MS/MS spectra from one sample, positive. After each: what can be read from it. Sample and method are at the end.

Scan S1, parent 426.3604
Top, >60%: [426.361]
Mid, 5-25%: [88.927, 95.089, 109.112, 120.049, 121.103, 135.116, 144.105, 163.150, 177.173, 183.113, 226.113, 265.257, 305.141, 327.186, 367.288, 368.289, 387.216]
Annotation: Neutral losses: C3H9N to 367.288. By mass alone: 163.150 C12H19+, 121.103 C9H13+. Retention time: 579 s.

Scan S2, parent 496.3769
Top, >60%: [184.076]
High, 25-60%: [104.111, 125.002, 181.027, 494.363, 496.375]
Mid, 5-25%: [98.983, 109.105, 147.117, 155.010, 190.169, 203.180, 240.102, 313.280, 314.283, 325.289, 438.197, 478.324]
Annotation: Composition C25H55NO6P+; not identified further. Retention time: 586 s.

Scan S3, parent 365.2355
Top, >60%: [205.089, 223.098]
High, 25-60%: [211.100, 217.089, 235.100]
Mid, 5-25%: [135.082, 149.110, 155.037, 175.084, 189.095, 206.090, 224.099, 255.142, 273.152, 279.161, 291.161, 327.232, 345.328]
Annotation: Composition C21H33O5+; not identified further. A better scan would help confirm this. Retention time: 594 s.

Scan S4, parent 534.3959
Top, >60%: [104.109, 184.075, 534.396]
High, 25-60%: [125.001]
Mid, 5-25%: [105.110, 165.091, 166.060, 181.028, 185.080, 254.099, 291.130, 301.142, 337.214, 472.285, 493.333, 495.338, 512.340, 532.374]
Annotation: A weak lead: LPC O-20:2, C28H56NO6P, [M+H]+. Retention time: 597 s.

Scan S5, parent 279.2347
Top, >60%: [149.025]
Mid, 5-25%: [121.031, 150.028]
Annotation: Best ion formula, uncertain: C18H31O2+. A better scan would help confirm this. Some main peaks are unassigned, so the spectrum may be mixed. Retention time: 602 s.

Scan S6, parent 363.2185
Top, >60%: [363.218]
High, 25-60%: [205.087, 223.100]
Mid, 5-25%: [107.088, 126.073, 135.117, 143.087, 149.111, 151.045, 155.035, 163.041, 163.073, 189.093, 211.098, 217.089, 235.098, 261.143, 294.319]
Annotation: Best ion formula, uncertain: C21H31O5+. Retention time: 606 s.
Ranked candidates for C21H30O5 [M+H]+: 21% C=C(C)C(O)CCC(C)=CCc1c(O)cc(O)c(C(=O)C(C)CC)c1O; 7% Empetrikarinol B, CCC(C)C(=O)c1c(O)cc(O)c2c1OC(C)(CCC=C(C)C)C(O)C2; 72% not listed

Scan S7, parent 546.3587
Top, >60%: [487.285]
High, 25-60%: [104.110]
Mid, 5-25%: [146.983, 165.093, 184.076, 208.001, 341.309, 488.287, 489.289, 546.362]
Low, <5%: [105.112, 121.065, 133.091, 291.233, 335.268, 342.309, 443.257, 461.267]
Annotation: Neutral losses: C3H9N to 487.285. Assigned ions: 487.285 C23H45NaO7P+, 146.983 C2H5NaO4P+. A weak lead: LPC 18:0, C26H54NO7P, [M+Na]+. Retention time: 608 s.

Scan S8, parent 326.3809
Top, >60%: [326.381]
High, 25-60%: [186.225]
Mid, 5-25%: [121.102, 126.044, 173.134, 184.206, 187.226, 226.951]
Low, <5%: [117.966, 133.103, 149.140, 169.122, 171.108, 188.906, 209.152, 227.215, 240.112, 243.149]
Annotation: Main product ions: 186.225 C12H28N+, 184.206 C12H26N+. [M]+ of C22H48N; a weak lead is Didecyl-dimethylammonium, CCCCCCCCCC[N+](C)(C)CCCCCCCCCC or something close to it. Retention time: 613 s.

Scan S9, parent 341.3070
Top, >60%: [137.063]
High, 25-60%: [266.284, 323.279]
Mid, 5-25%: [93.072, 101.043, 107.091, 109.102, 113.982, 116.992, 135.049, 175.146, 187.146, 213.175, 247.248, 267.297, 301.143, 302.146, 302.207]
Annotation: By mass alone: 109.102 C8H13+, 93.072 C7H9+. Retention time: 615 s.

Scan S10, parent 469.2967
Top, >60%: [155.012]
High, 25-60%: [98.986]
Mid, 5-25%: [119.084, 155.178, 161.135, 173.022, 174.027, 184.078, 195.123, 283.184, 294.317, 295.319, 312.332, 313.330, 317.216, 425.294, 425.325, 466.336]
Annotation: Best ion formula, uncertain: C22H46O8P+. A better scan would help confirm this. Retention time: 615 s.

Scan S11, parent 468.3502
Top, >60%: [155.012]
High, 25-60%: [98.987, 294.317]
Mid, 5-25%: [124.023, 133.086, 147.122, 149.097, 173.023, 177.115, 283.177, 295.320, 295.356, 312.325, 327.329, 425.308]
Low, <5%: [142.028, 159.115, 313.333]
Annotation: Best ion formula, uncertain: C23H51NO6P+. A better scan would help confirm this. Retention time: 616 s.

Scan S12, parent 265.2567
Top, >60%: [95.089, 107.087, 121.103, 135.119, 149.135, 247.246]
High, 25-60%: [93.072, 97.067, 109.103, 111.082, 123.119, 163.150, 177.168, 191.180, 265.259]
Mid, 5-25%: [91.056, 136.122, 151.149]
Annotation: Neutral losses: H2O to 247.246. Main product ions: 135.119 C10H15+, 121.103 C9H13+, 107.087 C8H11+. Best ion formula, uncertain: C18H33O+. Retention time: 619 s.

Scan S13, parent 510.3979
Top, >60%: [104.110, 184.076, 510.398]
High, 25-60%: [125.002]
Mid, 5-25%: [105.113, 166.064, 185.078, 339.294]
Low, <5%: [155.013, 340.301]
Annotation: Composition C26H57NO6P+; not identified further. Retention time: 625 s.

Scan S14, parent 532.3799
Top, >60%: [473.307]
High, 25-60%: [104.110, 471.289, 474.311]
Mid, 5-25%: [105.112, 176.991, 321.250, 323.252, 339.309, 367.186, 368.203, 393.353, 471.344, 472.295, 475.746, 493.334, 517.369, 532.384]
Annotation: Neutral losses: C3H9N to 473.307. Formula candidates: C28H55NO6P+ (score 0.10, explains 62%). Retention time: 630 s.

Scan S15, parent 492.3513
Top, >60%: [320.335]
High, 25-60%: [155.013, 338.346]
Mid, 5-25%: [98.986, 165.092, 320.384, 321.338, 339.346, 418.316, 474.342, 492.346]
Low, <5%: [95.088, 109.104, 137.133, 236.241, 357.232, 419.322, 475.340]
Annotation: Likely the lipid LPE O-20:2 (C25H50NO6P, [M+H]+). Retention time: 634 s.

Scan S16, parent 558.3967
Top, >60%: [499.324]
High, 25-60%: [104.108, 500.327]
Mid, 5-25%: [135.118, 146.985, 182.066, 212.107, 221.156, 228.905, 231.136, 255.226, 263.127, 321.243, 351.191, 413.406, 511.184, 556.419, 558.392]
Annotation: Neutral losses: C3H9N to 499.324. By mass alone: 104.108 C5H14NO+. Retention time: 638 s.

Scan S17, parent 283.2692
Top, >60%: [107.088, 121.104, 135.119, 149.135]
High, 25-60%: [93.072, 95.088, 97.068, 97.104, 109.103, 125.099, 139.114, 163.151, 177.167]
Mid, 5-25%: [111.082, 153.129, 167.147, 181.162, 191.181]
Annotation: Not annotated. Retention time: 639 s.

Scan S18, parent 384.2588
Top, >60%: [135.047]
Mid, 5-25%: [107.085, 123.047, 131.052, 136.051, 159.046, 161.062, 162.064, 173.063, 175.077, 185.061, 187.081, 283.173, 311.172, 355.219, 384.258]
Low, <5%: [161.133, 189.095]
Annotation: Composition C24H34NO3+; not identified further. A better scan would help confirm this. Some main peaks are unassigned, so the spectrum may be mixed. Retention time: 658 s.

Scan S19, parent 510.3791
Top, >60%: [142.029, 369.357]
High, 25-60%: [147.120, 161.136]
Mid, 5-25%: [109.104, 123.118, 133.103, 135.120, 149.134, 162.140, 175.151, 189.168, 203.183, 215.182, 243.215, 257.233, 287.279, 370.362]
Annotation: Neutral losses: C2H8NO4P to 369.357. By mass alone: 149.134 C11H17+, 123.118 C9H15+. Retention time: 661 s.

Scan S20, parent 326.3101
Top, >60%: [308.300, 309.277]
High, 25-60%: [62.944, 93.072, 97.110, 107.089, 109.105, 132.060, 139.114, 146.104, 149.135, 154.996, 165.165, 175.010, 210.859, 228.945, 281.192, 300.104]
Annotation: Neutral losses: H2O to 308.300. Best ion formula, uncertain: C20H40NO2+. A better scan would help confirm this. Some main peaks are unassigned, so the spectrum may be mixed. Retention time: 666 s.

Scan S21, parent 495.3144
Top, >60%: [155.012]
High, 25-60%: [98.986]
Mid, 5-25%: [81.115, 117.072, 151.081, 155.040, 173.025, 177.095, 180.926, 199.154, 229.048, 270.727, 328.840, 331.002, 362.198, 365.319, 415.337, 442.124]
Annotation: Best ion formula, uncertain: C24H48O8P+. A better scan would help confirm this. Retention time: 668 s.

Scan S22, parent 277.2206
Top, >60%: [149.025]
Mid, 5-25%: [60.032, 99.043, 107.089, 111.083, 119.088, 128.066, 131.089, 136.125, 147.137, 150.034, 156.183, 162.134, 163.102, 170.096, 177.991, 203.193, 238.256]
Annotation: By mass alone: 147.137 C8H19O2+. Retention time: 668 s.

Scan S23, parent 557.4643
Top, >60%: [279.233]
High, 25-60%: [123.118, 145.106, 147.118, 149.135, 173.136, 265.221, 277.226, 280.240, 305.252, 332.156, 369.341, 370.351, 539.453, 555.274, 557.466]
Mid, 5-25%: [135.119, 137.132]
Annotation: The ion at 279.233 would be the monomer if this is a proton-bound dimer. Neutral losses: H2O to 539.453. By mass alone: 135.119 C10H15+, 123.118 C9H15+. Retention time: 679 s.

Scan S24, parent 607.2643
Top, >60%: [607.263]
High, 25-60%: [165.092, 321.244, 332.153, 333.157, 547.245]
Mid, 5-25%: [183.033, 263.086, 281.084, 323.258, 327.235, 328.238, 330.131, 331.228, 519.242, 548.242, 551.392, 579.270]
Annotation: Neutral losses: CO to 579.270, C2H4O2 to 547.245. Retention time: 679 s.

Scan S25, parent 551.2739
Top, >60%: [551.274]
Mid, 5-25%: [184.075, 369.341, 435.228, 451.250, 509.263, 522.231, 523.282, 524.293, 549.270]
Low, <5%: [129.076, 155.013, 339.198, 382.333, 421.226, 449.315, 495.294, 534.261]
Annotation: Neutral losses: CO to 523.282, C2H2O to 509.263. Retention time: 686 s.

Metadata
Species: Homo sapiens
Instrument: maXis
Study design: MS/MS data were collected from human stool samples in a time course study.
Material: stool
Method: maXis instrument, MS/MS
Data set: Human Stool Study from Human Stool
Tags: Human, Time Course, Stool
